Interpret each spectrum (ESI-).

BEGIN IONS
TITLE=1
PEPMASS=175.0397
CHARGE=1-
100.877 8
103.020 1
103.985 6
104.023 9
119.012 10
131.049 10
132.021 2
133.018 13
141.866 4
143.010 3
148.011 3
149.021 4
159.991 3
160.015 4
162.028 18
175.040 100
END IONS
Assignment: Best ion formula, uncertain: C10H7O3-. This scan alone may not settle the call. Observed at 2.2 min. Collision energy 12.

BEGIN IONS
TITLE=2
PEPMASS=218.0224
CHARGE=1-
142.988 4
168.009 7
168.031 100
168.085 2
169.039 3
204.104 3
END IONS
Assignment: No annotation. Observed at 2.5 min. Collision energy 15.

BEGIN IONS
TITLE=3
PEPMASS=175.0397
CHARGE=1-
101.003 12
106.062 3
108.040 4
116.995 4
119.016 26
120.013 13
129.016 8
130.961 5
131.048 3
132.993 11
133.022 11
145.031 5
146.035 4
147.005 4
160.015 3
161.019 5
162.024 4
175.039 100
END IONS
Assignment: Best ion formula, uncertain: C10H7O3-. This scan alone may not settle the call. Observed at 2.6 min. Collision energy 12.

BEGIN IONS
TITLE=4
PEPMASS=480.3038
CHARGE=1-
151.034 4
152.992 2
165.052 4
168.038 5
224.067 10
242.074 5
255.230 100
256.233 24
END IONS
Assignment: C23H47NO7P-; most likely C23H48NO7P as [M-H]-. No structure assigned. Likely class: Glycerophospholipids. Confidence 0.82. Observed at 2.7 min. Collision energy 36.
Possible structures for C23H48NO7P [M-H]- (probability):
- 26% CCCCCCCCCCCCCCCC(=O)OCC(O)COP(=O)(O)OCCN(C)C
- 5% CCCCCCCCCCCCCCCC(=O)OC(COCC)COP(=O)(O)OCCN
- 69% none of these
Annotated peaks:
- 255.230 C16H31O2-
- 224.067 C7H15NO5P-

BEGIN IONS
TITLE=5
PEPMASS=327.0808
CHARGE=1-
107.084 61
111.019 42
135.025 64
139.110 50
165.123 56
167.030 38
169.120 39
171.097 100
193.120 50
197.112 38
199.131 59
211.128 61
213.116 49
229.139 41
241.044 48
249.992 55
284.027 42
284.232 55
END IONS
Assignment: Fragments with one fitting formula: 111.019 C4H3N2O2-. Observed at 2.7 min. Collision energy 23.7.

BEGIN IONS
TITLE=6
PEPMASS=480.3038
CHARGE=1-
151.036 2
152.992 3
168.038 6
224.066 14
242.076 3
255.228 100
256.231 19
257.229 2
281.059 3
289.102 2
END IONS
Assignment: Best ion formula, uncertain: C23H47NO7P-. Much of the strong signal is not assigned to this ion. Observed at 2.9 min. Collision energy 36.

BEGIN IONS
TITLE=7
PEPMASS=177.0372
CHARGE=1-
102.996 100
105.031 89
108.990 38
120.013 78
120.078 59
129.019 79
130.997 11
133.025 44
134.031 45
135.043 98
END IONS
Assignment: Precursor loses HNCO to 134.031. Observed at 2.9 min. Collision energy 11.7.

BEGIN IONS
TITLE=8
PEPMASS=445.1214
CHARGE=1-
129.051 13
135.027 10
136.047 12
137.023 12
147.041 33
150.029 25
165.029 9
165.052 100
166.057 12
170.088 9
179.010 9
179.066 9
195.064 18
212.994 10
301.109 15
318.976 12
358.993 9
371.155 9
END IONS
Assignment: Candidate ion formulas, none certain: C15H22N6O8P- 0.11. Fragments with one fitting formula: 150.029 C6H4N3O2-. Observed at 3.0 min. Collision energy 33.

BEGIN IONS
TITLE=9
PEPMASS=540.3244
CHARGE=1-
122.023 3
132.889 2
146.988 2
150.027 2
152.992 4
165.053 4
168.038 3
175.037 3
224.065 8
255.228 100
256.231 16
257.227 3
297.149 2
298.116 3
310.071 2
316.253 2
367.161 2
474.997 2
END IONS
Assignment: Best ion formula, uncertain: C25H51NO9P-. Another ion of the same compound would help confirm this. Much of the strong signal is not assigned to this ion. Observed at 3.0 min. Collision energy 41.

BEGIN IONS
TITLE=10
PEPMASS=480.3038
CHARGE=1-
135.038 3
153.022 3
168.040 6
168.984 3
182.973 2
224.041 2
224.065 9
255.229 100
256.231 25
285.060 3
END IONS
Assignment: Best ion formula, uncertain: C23H47NO7P-. Much of the strong signal is not assigned to this ion. Observed at 3.1 min. Collision energy 36.

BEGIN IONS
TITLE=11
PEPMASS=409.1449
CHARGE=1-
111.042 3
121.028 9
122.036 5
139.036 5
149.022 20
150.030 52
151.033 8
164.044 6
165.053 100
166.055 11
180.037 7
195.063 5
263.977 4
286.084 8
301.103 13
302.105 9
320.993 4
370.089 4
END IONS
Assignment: Best ion formula, uncertain: C20H25O9-. This spectrum alone may not be enough to confirm it. Much of the strong signal is not assigned to this ion. Observed at 3.1 min. Collision energy 30.

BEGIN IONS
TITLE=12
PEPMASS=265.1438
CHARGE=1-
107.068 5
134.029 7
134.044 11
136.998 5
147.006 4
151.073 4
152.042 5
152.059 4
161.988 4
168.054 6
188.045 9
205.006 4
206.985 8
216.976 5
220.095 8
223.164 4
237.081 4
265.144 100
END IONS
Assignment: Unassigned. Observed at 3.2 min. Collision energy 19.

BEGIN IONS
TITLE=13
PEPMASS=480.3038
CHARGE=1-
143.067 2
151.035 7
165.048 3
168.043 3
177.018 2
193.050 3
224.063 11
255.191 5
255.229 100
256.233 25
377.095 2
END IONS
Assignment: Best ion formula, uncertain: C23H47NO7P-. Much of the strong signal is not assigned to this ion. Observed at 3.2 min. Collision energy 36.

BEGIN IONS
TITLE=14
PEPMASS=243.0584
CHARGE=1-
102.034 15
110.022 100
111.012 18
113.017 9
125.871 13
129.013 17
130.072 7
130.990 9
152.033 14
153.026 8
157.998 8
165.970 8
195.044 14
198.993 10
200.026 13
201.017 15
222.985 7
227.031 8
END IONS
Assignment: Fragments with one fitting formula: 102.034 C7H4N-. Observed at 3.3 min. Collision energy 17.

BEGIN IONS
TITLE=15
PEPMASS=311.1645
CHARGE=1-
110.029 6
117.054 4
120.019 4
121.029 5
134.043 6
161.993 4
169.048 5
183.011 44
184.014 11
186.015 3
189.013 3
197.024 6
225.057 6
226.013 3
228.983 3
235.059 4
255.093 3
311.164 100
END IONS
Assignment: Best ion formula, uncertain: C20H23O3-. This scan alone may not settle the call. Observed at 3.3 min. Collision energy 22.

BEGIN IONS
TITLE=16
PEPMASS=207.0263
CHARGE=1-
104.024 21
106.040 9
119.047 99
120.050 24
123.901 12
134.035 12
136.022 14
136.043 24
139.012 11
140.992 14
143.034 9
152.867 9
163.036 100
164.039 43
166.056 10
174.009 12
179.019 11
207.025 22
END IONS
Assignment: Precursor loses CO2 to 163.036. Observed at 3.4 min. Collision energy 14.1.

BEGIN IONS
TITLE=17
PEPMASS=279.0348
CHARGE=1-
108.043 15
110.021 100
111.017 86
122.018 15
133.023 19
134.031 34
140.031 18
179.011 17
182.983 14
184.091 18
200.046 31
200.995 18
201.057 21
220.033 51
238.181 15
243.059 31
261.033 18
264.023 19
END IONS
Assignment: Candidate ion formulas, none certain: C10H7N4O6- 0.28. Precursor loses HCl to 243.059. Observed at 3.4 min. Collision energy 20.

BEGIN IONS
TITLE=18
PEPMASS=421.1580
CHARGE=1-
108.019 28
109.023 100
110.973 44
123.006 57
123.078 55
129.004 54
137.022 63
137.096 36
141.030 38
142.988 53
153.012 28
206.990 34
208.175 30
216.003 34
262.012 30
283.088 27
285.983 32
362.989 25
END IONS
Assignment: Fragments with one fitting formula: 108.019 C4H2N3O-. Observed at 3.5 min. Collision energy 31.

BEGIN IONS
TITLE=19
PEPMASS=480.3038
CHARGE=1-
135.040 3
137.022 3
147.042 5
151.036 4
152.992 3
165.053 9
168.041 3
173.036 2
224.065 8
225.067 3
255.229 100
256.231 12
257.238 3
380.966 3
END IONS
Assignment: Best ion formula, uncertain: C23H47NO7P-. Much of the strong signal is not assigned to this ion. Observed at 3.5 min. Collision energy 36.

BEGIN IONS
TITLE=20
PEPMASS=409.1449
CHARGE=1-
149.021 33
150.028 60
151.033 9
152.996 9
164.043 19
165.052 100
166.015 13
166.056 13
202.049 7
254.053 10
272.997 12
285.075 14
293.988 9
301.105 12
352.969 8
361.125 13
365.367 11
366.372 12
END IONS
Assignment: Unassigned. Observed at 3.6 min. Collision energy 30.

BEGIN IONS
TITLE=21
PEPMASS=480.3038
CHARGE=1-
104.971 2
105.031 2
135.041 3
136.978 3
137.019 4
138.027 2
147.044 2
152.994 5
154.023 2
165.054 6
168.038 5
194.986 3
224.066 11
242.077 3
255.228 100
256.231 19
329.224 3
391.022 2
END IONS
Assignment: Best ion formula, uncertain: C23H47NO7P-. Much of the strong signal is not assigned to this ion. Observed at 3.7 min. Collision energy 36.

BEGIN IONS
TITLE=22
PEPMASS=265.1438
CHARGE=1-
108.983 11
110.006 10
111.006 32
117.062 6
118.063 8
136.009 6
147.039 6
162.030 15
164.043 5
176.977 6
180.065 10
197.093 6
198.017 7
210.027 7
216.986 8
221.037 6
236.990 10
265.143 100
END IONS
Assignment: Best ion formula, uncertain: C15H21O4-. This scan alone may not settle the call. Observed at 3.8 min. Collision energy 19.

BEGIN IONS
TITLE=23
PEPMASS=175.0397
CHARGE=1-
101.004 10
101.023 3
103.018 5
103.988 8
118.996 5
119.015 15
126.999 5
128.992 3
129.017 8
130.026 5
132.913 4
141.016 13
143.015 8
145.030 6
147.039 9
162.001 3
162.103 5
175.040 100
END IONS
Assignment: Precursor loses CH2O to 145.030. Observed at 3.9 min. Collision energy 12.

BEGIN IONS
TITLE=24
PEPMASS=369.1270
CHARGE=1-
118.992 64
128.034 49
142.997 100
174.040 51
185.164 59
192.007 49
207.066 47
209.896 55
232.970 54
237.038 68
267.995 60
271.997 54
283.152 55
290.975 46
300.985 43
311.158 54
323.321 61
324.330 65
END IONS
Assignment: Fragments with one fitting formula: 142.997 C5H3O5-, 128.034 C5H6NO3-. Observed at 3.9 min. Collision energy 27.

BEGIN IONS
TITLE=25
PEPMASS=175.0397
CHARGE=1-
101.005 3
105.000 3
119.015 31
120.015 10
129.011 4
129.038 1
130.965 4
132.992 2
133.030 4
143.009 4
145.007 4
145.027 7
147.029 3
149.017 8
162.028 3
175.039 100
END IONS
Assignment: Likely calcium adduct ion: CaC5H10N3Na-. Confidence 0.59. Observed at 4.2 min. Collision energy 12.

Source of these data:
Species: Homo sapiens
Instrument: Agilent 6550 QTOF
Study design: Case-control metabolomics of follicular fluid from women undergoing IVF, comparing women with unexplained infertility to controls whose male partners had abnormal semen parameters. Samples were analysed by HILIC and reversed-phase LC-MS/MS in positive and negative modes.
This injection: clinical group: unexplained infertility; method: HILIC negative mode; material: follicular fluid; sample source: Follicular fluid; fertility status: UI
Data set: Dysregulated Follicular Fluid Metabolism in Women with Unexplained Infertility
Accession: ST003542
